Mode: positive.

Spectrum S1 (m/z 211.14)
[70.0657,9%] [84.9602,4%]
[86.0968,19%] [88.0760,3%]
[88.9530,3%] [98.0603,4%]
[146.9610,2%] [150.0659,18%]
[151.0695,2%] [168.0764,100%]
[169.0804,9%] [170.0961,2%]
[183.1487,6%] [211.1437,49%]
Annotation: Unassigned. It comes off at 9.0 min.

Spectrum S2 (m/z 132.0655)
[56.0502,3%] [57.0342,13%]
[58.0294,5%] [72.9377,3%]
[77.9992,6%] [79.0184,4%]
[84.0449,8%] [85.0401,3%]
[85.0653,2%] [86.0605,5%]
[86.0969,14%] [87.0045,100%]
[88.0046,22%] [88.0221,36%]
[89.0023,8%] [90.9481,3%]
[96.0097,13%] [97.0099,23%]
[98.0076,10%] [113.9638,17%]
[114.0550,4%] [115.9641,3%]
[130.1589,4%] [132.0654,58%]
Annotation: Low-mass fragments fit 84.0449 C4H6NO+. It comes off at 8.7 min.

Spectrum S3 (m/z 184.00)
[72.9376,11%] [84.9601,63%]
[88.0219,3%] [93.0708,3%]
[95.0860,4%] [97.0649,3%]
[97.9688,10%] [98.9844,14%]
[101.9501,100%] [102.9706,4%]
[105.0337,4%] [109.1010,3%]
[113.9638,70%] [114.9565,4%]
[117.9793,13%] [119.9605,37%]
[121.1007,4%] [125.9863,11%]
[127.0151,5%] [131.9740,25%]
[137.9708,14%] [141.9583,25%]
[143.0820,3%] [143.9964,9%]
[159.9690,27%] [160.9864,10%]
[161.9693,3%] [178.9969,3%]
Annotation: Reads as inorganic or metal-containing ion. It comes off at 9.1 min.

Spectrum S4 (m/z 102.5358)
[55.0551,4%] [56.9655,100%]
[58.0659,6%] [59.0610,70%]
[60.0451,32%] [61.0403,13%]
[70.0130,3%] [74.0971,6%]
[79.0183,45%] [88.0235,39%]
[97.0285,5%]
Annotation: Unknown. It comes off at 8.7 min.

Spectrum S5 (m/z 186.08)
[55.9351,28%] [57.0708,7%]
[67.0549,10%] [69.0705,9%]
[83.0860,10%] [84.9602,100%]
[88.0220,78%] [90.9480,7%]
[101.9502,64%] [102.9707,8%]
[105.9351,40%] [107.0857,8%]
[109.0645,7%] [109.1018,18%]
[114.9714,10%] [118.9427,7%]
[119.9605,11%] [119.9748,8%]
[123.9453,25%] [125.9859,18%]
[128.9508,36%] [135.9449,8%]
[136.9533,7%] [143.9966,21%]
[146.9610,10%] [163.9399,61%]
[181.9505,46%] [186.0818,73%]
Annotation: Low-mass fragments fit 109.1018 C8H13+, 107.0857 C8H11+, 83.0860 C6H11+, 69.0705 C5H9+, 67.0549 C5H7+. It comes off at 9.0 min.

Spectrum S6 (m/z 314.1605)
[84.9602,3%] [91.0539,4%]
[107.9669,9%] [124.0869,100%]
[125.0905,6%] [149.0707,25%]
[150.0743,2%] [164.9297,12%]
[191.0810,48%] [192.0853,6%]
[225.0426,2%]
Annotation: Low-mass fragments fit 124.0869 C6H10N3+. It comes off at 8.9 min.

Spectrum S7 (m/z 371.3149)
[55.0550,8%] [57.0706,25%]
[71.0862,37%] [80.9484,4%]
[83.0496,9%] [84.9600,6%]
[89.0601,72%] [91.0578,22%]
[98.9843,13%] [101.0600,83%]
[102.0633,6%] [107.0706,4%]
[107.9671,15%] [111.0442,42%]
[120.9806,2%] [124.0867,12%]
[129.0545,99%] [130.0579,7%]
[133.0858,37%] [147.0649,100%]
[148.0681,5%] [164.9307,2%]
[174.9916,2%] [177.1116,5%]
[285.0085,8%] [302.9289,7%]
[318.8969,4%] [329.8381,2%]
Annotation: Low-mass fragments fit 129.0545 C6H9O3+, 124.0867 C6H10N3+, 111.0442 C6H7O2+, 101.0600 C5H9O2+, 89.0601 C4H9O2+, 83.0496 C5H7O+, 71.0862 C5H11+, 57.0706 C4H9+, 55.0550 C4H7+. Possible markers: 89.0601 (polyethylene glycol unit). It comes off at 8.9 min.

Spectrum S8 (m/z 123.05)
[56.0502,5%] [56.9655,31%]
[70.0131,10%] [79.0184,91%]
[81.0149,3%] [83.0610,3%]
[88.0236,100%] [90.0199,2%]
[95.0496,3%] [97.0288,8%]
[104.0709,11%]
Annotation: Not annotated. It comes off at 8.6 min.

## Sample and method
Source: Nostoc punctiforme
MS platform: Q Exactive
Preparation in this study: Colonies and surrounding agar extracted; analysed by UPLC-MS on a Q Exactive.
Medium: BG110 agar (no nitrogen)
Genotype: pks2 knockout
Extract: colony and surrounding agar
Strain: ATCC 29133 (PCC 73102)
Data set: Nostoc punctiforme ATCC 29133
